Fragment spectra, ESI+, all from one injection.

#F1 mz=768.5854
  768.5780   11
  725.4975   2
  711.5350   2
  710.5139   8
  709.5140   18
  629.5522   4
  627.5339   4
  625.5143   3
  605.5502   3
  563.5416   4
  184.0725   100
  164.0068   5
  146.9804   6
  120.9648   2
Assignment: Likely formula C44H82NO7P ([M+H]+, ion C44H83NO7P+). A better scan would help confirm this. Retention time: 11.8 min.
Peaks: 709.5140 = C41H74O7P+ (loss of C3H9N) | 768.5780 = C44H83NO7P+ precursor

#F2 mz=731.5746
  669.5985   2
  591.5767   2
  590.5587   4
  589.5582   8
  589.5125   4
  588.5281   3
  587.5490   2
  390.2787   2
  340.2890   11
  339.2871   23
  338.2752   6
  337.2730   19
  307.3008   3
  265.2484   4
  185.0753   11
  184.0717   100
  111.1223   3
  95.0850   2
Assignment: The ion is C41H81NO7P+. Class: Glycerophospholipids. What was isolated is the M+1 isotope of that ion. Retention time: 11.9 min.

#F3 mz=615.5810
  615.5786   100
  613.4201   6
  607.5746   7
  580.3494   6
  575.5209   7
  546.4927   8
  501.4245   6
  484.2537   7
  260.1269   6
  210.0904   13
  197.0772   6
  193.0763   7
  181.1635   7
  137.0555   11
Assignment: Best ion formula, uncertain: C38H76N2NaO2+. Another ion of the same compound would help confirm this. Retention time: 11.9 min.

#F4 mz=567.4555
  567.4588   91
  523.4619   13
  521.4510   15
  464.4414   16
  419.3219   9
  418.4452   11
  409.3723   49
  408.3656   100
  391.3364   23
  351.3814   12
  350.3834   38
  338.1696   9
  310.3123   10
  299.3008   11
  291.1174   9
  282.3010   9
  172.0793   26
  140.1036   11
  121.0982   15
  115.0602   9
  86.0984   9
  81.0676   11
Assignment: Losses from the precursor: CO2 to 523.4619. Retention time: 11.9 min.

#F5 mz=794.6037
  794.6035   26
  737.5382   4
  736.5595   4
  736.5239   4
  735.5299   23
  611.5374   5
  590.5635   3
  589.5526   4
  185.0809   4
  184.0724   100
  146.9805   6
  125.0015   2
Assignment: Tentatively the lipid PC O-38:5 (C46H84NO7P, [M+H]+). A better scan would help confirm this. Retention time: 12.0 min.
Peaks: 735.5299 = C43H76O7P+ (loss of C3H9N) | 794.6035 = C46H85NO7P+ precursor

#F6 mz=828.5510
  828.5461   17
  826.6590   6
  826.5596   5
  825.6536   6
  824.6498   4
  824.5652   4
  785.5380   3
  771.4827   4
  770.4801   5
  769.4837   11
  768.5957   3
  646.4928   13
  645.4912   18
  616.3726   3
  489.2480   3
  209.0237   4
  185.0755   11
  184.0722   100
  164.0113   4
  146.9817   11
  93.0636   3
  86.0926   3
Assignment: Likely formula C48H78NO8P ([M+H]+, ion C48H79NO8P+). Class: Glycerophospholipids. Retention time: 12.0 min.
Peaks: 146.9817 = C4H4O4P+ | 645.4912 = C40H70O4P+ (loss of C8H9NO4) | 771.4827 = C45H72O8P+ (loss of C3H7N) | 828.5461 = C48H79NO8P+ precursor

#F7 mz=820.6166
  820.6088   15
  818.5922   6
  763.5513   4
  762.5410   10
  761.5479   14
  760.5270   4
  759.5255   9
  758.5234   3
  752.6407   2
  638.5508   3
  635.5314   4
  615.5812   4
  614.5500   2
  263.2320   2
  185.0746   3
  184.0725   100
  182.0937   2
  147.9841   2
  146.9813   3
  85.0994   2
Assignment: Tentatively the lipid PC O-40:6 (C48H86NO7P, [M+H]+). A better scan would help confirm this. Retention time: 12.0 min.
Peaks: 762.5410 = C44H77NO7P+ (loss of C4H10) | 820.6088 = C48H87NO7P+ precursor

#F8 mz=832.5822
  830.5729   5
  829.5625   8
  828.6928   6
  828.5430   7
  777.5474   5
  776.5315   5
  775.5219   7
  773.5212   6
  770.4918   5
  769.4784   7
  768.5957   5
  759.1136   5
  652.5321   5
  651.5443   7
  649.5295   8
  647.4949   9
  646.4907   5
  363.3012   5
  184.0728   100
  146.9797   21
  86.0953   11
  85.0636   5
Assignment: Likely the lipid PC 40:7 (C48H82NO8P, [M+H]+). Retention time: 12.2 min.
Peaks: 85.0636 = C5H9O+ | 86.0953 = C5H12N+ | 646.4907 = C39H69NO4P+ (loss of C9H14O4) | 775.5219 = C45H76O8P+ (loss of C3H7N)

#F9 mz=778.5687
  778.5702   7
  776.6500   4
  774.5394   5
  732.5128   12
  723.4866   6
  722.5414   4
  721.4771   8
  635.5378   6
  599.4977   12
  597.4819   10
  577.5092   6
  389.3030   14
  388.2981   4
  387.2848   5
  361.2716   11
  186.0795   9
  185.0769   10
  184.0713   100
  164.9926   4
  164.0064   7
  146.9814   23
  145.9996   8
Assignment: Best ion formula, uncertain: C45H81NO7P+. Retention time: 12.2 min.
Peaks: 145.9996 = C4H5NO3P+ | 164.9926 = C4H6O5P+ | 361.2716 = C23H37O3+ | 387.2848 = C25H39O3+ | 389.3030 = C25H41O3+ | 599.4977 = C39H67O4+ (loss of C6H14NO3P) | 635.5378 = C43H71O3+ (loss of C2H10NO4P) | 778.5702 = C45H81NO7P+ precursor

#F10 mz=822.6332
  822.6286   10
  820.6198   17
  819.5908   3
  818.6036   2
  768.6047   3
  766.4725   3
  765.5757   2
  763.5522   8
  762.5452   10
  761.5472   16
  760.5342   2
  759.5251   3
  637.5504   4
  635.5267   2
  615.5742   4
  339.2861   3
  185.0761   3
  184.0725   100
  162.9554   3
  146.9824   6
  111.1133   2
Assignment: Likely the lipid PC O-40:5 (C48H88NO7P, [M+H]+). A better scan would help confirm this. Retention time: 12.3 min.
Peaks: 146.9824 = C4H4O4P+ | 763.5522 = C45H80O7P+ (loss of C3H9N) | 822.6286 = C48H89NO7P+ precursor

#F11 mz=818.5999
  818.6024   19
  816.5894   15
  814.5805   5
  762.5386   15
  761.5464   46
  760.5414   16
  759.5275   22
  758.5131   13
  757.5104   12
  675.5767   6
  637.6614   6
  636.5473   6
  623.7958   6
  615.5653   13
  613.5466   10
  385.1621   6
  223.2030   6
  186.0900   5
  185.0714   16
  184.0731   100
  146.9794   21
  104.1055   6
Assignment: Likely formula C48H84NO7P ([M+H]+, ion C48H85NO7P+). Retention time: 12.3 min.
Peaks: 104.1055 = C5H14NO+ | 186.0900 = C12H12NO+ | 223.2030 = C15H27O+ | 613.5466 = C41H73O3+ | 615.5653 = C41H75O3+ | 637.6614 = C46H85+ (loss of C2NO7P) | 675.5767 = C43H80O3P+ (loss of C5H5NO4) | 758.5131 = C45H75O7P+• | 759.5275 = C45H76O7P+ (loss of C3H9N) | 761.5464 = C45H78O7P+ (loss of C3H7N) | 762.5386 = C44H77NO7P+ (loss of C4H8) | 818.6024 = C48H85NO7P+ precursor

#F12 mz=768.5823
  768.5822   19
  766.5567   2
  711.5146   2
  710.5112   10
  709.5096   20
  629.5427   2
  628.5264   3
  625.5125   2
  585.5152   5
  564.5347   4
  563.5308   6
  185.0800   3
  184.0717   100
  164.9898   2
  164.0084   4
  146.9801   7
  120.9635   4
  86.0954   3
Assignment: Best ion formula, uncertain: C44H83NO7P+. A better scan would help confirm this. Retention time: 12.4 min.
Peaks: 164.0084 = C4H7NO4P+ | 563.5308 = C37H71O3+ | 585.5152 = C39H69O3+ (loss of C5H14NO4P) | 709.5096 = C41H74O7P+ (loss of C3H9N) | 768.5822 = C44H83NO7P+ precursor

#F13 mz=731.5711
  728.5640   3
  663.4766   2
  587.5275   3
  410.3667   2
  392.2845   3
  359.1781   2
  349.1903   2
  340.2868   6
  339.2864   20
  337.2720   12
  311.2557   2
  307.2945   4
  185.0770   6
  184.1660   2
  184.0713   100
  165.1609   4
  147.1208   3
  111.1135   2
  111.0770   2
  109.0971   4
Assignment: Best ion formula, uncertain: C41H81NO7P+. What was isolated is the M+1 isotope of that ion. Retention time: 12.4 min.

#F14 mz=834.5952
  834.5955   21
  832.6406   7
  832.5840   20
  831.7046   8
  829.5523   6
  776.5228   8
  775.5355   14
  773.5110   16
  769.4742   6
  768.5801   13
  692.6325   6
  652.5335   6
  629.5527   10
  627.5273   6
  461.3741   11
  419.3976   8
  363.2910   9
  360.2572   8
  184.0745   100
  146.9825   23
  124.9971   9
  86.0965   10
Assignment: Likely formula C48H84NO8P ([M+H]+, ion C48H85NO8P+). Class: Glycerophospholipids. Retention time: 12.4 min.
Peaks: 86.0965 = C5H12N+ | 146.9825 = C4H4O4P+ | 627.5273 = C41H71O4+ | 692.6325 = C47H82NO2+ (loss of CH3O6P) | 768.5801 = C44H83NO7P+ (loss of C4H2O) | 834.5955 = C48H85NO8P+ precursor

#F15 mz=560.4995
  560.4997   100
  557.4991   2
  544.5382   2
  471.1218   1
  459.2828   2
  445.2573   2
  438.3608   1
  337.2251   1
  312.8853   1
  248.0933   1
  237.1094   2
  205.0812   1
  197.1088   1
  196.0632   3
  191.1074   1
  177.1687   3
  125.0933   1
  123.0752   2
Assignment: The ion is C34H67NNaO3+. Another ion of the same compound would help confirm this. Retention time: 12.5 min.

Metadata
Species: Homo sapiens
Mass spectrometer: maXis
Method: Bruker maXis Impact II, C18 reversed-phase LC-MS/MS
Clinical group: cystic fibrosis
Material: sputum
Extract: ethyl acetate and methanol
Dataset: Longitudinal CF Sputum Samples
Accession: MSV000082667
